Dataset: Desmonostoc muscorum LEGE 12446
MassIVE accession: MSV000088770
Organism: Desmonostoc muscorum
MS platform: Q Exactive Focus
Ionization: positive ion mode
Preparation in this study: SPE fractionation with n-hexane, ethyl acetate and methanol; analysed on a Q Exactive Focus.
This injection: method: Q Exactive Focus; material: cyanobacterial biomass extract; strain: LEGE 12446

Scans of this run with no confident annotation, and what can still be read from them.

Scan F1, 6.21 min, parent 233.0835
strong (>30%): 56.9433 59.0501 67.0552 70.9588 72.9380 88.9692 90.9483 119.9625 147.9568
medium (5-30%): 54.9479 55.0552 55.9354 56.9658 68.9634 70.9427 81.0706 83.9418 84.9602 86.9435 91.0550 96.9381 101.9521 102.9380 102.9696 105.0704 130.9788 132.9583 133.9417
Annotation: Likely iron adduct ion: FeC9H21O3+. Estimated probability 0.85.

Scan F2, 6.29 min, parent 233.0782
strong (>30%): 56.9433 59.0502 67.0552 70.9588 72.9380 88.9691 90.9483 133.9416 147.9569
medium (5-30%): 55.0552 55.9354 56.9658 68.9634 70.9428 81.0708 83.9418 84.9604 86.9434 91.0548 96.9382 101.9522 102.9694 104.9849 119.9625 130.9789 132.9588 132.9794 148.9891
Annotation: C11H14NaO4+; most likely C11H14O4 as [M+Na]+. No structure assigned. Much of the strong signal is not assigned to this ion.

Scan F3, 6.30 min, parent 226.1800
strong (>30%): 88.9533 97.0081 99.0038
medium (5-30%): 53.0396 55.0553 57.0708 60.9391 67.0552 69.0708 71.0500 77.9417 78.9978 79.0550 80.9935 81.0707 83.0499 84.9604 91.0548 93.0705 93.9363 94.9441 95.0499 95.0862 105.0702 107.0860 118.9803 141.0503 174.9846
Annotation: Ion formula probably C13H24NO2+. Much of the strong signal is not assigned to this ion.

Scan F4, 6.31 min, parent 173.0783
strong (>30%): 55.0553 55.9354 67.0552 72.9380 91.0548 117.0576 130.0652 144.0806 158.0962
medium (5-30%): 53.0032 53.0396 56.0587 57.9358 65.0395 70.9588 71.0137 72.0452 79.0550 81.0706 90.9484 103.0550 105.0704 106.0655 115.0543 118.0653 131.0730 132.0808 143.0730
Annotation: Ion formula probably C6H14NaO4+. Much of the strong signal is not assigned to this ion.

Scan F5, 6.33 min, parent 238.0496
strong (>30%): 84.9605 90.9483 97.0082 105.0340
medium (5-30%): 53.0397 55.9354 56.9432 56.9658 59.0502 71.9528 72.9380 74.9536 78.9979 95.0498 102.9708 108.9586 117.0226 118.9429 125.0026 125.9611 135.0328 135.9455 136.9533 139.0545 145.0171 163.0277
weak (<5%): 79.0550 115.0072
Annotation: Likely inorganic or metal-containing ion. Estimated probability 0.80.

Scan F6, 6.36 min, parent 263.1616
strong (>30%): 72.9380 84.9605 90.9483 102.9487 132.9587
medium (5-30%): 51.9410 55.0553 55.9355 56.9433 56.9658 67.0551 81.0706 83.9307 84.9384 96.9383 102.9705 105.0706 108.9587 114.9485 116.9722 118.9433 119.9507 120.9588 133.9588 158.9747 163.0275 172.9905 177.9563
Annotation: Small ions: 81.0706 C6H9+, 67.0551 C5H7+. No confident formula. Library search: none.

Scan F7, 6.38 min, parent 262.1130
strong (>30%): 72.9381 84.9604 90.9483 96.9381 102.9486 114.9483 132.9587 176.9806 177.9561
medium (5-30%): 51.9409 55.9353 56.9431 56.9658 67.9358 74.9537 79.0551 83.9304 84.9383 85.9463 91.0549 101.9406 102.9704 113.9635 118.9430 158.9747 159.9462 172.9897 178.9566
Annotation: Small ions: 91.0549 C7H7+, 79.0551 C6H7+. No confident formula. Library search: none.

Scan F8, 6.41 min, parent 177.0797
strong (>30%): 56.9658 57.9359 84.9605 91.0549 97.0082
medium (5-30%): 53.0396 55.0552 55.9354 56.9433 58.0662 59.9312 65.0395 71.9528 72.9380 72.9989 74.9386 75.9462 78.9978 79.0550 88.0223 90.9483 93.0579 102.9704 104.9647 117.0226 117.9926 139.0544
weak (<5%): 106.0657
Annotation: No confident formula. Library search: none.

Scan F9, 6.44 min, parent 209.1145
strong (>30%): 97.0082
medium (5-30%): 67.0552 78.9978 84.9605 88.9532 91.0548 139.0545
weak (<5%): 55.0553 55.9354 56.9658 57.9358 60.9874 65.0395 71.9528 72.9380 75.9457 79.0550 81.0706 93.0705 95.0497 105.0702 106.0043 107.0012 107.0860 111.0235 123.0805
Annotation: Ion formula probably C10H18NaO3+. The call may need more than this one scan. Much of the strong signal is not assigned to this ion.

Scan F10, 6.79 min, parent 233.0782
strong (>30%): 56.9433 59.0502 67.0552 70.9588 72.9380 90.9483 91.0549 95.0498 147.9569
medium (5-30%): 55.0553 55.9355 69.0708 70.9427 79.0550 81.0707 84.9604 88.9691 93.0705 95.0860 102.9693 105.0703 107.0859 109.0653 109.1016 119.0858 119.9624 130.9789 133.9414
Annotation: C11H14NaO4+; most likely C11H14O4 as [M+Na]+. No structure assigned. Much of the strong signal is not assigned to this ion.

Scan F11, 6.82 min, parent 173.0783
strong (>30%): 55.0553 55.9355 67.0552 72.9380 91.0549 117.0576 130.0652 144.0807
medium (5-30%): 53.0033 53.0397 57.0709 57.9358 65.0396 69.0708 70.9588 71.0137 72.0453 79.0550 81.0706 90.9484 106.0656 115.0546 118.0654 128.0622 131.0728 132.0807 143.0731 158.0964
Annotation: Ion formula probably C6H14NaO4+. Much of the strong signal is not assigned to this ion.

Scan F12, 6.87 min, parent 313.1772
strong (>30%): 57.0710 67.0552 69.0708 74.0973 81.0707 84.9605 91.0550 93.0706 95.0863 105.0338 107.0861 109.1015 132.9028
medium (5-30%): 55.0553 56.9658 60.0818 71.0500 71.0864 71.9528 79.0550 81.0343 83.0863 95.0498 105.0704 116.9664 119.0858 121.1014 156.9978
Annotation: Ion formula C18H26NaO3+; adduct and structure open. This ion alone may not settle the call. Estimated probability 0.96.
Peak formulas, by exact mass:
- 55.0553: C4H7+
- 57.0710: C4H9+
- 67.0552: C5H7+
- 69.0708: C5H9+
- 71.0500: C4H7O+
- 71.0864: C5H11+
- 79.0550: C6H7+
- 81.0343: C5H5O+
- 81.0707: C6H9+
- 83.0863: C6H11+
- 91.0550: C7H7+
- 93.0706: C7H9+
- 95.0498: C6H7O+
- 95.0863: C7H11+
- 105.0338: C7H5O+
- 105.0704: C8H9+
- 107.0861: C8H11+
- 109.1015: C8H13+
- 119.0858: C9H11+ (loss of C9H15NaO3)
- 121.1014: C9H13+ (loss of C9H13NaO3)

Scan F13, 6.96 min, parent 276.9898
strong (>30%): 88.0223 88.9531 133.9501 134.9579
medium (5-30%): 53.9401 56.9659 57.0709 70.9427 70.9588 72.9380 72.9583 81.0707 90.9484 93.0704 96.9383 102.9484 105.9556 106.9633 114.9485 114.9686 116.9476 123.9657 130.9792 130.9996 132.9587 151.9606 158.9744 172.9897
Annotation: Likely inorganic or metal-containing ion. Estimated probability 0.65.

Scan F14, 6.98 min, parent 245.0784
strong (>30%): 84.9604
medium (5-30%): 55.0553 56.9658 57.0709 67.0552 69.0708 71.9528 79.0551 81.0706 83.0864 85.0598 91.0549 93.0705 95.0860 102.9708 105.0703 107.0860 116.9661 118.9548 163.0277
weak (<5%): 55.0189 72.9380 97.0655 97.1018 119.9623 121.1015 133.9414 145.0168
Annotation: Ion formula probably C12H14NaO4+. Much of the strong signal is not assigned to this ion.

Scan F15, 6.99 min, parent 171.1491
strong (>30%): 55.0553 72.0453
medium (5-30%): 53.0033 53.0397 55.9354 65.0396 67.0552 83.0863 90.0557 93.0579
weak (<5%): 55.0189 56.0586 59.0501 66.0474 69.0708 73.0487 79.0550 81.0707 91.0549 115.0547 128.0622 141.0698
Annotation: Tentatively 3-Cyclohexyl-1,1-dimethylurea, CN(C)C(=O)NC1CCCCC1 (C9H18N2O, [M+H]+). Estimated probability 0.55.
Candidates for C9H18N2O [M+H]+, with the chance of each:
- 3-Cyclohexyl-1,1-dimethylurea, CN(C)C(=O)NC1CCCCC1 0.55
- something else 0.45
Peak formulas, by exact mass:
- 53.0033: C3HO+ (loss of C6H18N2)
- 53.0397: C4H5+ (loss of C5H14N2O)
- 55.0553: C4H7+ (loss of C5H12N2O)
- 65.0396: C5H5+ (loss of C4H14N2O)
- 67.0552: C5H7+ (loss of C4H12N2O)
- 72.0453: C3H6NO+ (loss of C6H13N)
- 79.0550: C6H7+ (loss of C3H12N2O)
- 83.0863: C6H11+ (loss of C3H8N2O)
- 91.0549: C7H7+ (loss of C2H12N2O)
- 93.0579: C6H7N+•

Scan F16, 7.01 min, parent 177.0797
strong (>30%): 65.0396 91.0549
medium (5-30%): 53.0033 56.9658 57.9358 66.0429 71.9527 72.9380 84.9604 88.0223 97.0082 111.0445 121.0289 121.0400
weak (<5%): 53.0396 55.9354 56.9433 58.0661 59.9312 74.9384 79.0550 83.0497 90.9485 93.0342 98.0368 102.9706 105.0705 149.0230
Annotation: Small ions: 111.0445 C6H7O2+. No confident formula. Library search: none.

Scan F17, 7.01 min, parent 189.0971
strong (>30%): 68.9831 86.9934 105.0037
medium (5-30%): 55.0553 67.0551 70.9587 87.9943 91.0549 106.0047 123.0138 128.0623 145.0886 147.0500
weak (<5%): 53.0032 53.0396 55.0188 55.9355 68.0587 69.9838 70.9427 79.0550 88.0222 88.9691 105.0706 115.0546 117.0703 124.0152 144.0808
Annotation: Precursor loses C3H6 to 147.0500. Small ions: 67.0551 C5H7+. No confident formula. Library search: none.

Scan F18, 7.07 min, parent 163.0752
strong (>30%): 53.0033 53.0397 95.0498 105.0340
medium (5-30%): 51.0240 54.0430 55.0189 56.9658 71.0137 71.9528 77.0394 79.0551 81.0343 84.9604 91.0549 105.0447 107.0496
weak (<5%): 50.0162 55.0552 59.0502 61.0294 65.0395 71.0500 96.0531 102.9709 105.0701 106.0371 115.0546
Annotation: C10H11O2+; most likely C10H10O2 as [M+H]+. No structure assigned. Estimated probability 0.73.
Candidates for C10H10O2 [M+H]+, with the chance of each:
- Allyl benzoate, C=CCOC(=O)c1ccccc1 0.09
- 2-(oxiran-2-yl)-1-phenylethanone, O=C(CC1CO1)c1ccccc1 0.06
- something else 0.85
Peak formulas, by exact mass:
- 51.0240: C4H3+ (loss of C6H8O2)
- 53.0033: C3HO+ (loss of C7H10O)
- 53.0397: C4H5+ (loss of C6H6O2)
- 55.0189: C3H3O+ (loss of C7H8O)
- 71.0137: C3H3O2+ (loss of C7H8)
- 77.0394: C6H5+ (loss of C4H6O2)
- 79.0551: C6H7+ (loss of C4H4O2)
- 81.0343: C5H5O+ (loss of C5H6O)
- 91.0549: C7H7+ (loss of C3H4O2)
- 95.0498: C6H7O+ (loss of C4H4O)
- 105.0340: C7H5O+ (loss of C3H6O)
- 107.0496: C7H7O+ (loss of C3H4O)

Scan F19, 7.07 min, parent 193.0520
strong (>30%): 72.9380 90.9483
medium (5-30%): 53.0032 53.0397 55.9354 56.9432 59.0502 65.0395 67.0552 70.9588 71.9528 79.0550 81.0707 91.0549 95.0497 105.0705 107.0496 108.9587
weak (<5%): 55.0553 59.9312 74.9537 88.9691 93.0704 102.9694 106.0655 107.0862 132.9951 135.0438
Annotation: Likely iron adduct ion: FeC6H17O3+. Estimated probability 0.95.
